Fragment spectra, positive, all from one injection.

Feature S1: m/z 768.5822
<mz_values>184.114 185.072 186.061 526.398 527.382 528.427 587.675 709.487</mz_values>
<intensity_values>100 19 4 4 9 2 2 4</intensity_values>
Ion formula probably C44H81NO7P+. What was isolated is the M+2 isotope of that ion. It comes off at 19.7 min.

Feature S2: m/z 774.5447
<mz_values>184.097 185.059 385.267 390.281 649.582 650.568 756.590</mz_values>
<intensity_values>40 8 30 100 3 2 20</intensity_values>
<label>"C9H14NO3+" "C12H9O2+" "" "C27H36NO+" "" "" ""</label>
The ion is C45H77NO7P+. Class: Glycerophospholipids. A better scan would help confirm this. (p = 0.95). It comes off at 19.8 min.

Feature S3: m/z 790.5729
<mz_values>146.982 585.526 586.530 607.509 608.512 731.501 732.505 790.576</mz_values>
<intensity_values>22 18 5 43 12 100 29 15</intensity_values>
<label>"C2H5NaO4P+" "C39H69O3+" "" "" "" "C41H73NaO7P+" "" "C44H82NNaO7P+ (precursor)"</label>
C44H82NNaO7P+; most likely C44H82NO7P as [M+Na]+. No structure assigned. Class: Glycerophospholipids. (p = 0.73). It comes off at 19.9 min.

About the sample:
Organism: Homo sapiens
Mass spectrometer: LTQ Velos ETD
Study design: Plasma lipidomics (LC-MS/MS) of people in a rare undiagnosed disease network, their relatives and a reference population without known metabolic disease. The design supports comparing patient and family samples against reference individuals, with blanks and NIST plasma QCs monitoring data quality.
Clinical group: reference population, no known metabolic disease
Method: LC-MS/MS lipidomics positive mode
Material: blood plasma
Data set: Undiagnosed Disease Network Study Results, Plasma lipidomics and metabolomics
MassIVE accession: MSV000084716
